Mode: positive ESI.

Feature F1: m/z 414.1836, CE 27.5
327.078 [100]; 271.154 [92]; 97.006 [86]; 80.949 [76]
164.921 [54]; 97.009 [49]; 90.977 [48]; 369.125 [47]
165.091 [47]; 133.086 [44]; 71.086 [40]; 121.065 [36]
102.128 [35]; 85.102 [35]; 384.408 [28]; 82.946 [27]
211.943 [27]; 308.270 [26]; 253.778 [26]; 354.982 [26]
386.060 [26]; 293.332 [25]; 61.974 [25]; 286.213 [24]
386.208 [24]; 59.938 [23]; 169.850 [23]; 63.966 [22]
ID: Fragments with one fitting formula: 133.086 C6H13O3+, 121.065 C8H9O+, 102.128 C6H16N+, 85.102 C6H13+, 71.086 C5H11+. Often a marker: 133.086 (polyethylene glycol unit); isomers are possible. No confident formula. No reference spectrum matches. RT = 3.0 min

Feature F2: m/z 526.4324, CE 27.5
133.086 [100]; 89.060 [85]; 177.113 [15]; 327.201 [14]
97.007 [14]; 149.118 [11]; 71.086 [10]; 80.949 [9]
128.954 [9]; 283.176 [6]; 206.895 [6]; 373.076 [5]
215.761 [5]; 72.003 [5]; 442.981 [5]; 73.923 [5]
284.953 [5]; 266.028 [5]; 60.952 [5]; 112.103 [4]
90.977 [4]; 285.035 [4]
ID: Likely formula C27H56O8 ([M+NH4]+, ion C27H60NO8+). A better scan would help confirm this. Confidence 0.88. RT = 3.0 min.
Annotated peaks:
  71.086 = C5H11+
  149.118 = C7H17O3+
  283.176 = C12H27O7+
Ranked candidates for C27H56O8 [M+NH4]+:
  0.24 CCCCCCCCCCCCCOCCOCCOCCOCCOCCOCCOCCO
  0.05 CC(C)CCCCCCCCCCOCCOCCOCCOCCOCCOCCOCCO
  0.71 none of these

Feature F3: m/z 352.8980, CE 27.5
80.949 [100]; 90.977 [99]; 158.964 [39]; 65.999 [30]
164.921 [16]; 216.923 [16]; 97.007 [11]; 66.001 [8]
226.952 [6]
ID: Likely inorganic or metal-containing ion. Confidence 0.80. RT = 3.0 min

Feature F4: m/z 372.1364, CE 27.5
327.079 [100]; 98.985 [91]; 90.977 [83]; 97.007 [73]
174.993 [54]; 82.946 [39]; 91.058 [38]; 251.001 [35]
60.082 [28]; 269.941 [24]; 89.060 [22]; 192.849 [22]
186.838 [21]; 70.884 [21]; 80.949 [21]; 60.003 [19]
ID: Losses from the precursor: C2H7N to 327.079. Fragments with one fitting formula: 89.060 C4H9O2+. Often a marker: 89.060 (polyethylene glycol unit); isomers are possible. No confident formula. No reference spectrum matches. The spectrum may be mixed. RT = 3.0 min

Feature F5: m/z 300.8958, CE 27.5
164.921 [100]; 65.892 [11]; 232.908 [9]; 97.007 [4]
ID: Likely inorganic or metal-containing ion. Confidence 0.80. The spectrum may be mixed. RT = 3.0 min

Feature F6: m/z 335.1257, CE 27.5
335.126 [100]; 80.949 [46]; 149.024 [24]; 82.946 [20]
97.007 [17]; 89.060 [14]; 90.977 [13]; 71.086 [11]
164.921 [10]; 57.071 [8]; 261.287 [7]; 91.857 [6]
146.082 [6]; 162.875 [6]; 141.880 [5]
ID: Ion formula C19H20NaO4+; adduct and structure open. Another ion of the same compound would help confirm this. RT = 3.0 min

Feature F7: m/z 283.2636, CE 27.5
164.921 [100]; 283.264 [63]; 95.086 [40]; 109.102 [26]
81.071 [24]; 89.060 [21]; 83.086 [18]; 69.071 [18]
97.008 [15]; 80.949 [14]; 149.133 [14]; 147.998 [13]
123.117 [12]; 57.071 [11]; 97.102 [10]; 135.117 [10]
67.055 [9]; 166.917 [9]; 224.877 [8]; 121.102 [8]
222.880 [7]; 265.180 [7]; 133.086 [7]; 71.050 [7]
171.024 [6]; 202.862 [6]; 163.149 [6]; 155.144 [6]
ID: Likely formula C18H34O2 ([M+H]+, ion C18H35O2+). Confidence 0.90. The spectrum may be mixed. RT = 3.0 min.
Annotated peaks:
  57.071 = C4H9+
  67.055 = C5H7+
  69.071 = C5H9+
  71.050 = C4H7O+
  81.071 = C6H9+
  83.086 = C6H11+
  95.086 = C7H11+
  97.102 = C7H13+
  109.102 = C8H13+
  121.102 = C9H13+
  123.117 = C9H15+
  135.117 = C10H15+
  149.133 = C11H17+
  155.144 = C10H19O+
  283.264 = C18H35O2+ precursor

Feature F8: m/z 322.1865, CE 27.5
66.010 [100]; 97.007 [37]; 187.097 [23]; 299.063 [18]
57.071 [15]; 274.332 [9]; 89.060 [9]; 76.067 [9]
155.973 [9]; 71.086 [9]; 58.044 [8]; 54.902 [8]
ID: Tentative composition C14H28NO7+. The call may need more than this one scan. Confidence 0.81. RT = 3.0 min.
Annotated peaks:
  57.071 = C4H9+
  66.010 = C4H2O+•
  71.086 = C5H11+
  89.060 = C4H9O2+
  187.097 = C9H15O4+

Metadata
Organism or sample type: Homo sapiens
Instrument: Thermo Q Exactive Orbitrap
Study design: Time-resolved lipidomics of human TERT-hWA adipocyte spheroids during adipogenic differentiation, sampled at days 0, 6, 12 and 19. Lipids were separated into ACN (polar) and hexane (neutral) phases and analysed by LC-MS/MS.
Extract: hexane phase
Treatment: adipogenic differentiation cocktail
Material: Adipocyte spheroids
Strain: TERT-hWA
Time: day 6
Method: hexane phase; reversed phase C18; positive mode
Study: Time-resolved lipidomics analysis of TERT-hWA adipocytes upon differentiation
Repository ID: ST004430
